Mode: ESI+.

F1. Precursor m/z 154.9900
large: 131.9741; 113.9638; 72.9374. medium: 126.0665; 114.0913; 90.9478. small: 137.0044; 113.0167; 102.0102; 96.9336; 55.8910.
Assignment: Likely inorganic or metal-containing ion. Confidence 0.80. RT = 12.9 min

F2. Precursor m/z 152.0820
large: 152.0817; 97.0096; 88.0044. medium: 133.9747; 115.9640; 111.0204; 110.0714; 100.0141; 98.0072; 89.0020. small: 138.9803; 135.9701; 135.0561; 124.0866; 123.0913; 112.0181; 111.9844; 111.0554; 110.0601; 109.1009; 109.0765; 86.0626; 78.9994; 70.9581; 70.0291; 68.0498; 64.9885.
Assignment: Ion formula probably C7H10N3O+. RT = 13.1 min

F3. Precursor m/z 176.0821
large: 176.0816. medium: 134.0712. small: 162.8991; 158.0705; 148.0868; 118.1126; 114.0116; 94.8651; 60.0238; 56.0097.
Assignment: C9H10N3O+; most likely C9H9N3O as [M+H]+. No structure assigned. RT = 13.3 min

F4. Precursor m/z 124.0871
large: 124.0870 [C6H10N3+ precursor]. small: 107.0604 [C6H7N2+ (loss of NH3)]; 84.0556 [C3H6N3+ (loss of C3H4)]; 84.0446; 83.0605 [C4H7N2+ (loss of C2H3N)]; 82.0652 [C5H8N+ (loss of CH2N2)]; 81.0702.
Assignment: Ion formula C6H10N3+; adduct and structure open. Class: Diazines. Confidence 1.00. RT = 13.2 min

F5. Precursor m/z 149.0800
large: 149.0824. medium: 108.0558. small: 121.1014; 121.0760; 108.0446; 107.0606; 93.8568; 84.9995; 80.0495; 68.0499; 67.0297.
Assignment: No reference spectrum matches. Formula: undetermined. RT = 13.2 min

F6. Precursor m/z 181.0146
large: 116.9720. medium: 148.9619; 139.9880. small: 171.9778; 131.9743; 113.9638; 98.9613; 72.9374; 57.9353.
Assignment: Likely inorganic or metal-containing ion. Confidence 0.80. RT = 13.1 min

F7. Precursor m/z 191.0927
large: 191.0936 [C9H11N4O+ precursor]. medium: 150.0658 [C7H8N3O+ (loss of C2H3N)]; 149.0824 [C7H9N4+ (loss of C2H2O)]; 149.0228. small: 54.9028.
Assignment: Ion formula probably C9H11N4O+. The call may need more than this one scan. Confidence 0.69. RT = 13.0 min

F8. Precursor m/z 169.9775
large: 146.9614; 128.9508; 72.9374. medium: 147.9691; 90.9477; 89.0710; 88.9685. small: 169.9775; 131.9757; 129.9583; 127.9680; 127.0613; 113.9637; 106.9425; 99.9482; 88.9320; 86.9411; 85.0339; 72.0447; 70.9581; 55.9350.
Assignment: Likely inorganic or metal-containing ion. Confidence 0.80. RT = 13.0 min

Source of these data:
Acquired on: Q Exactive
Run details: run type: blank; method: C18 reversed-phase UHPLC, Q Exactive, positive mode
Project: Lab Serum Samples - No Phree Kit 020520
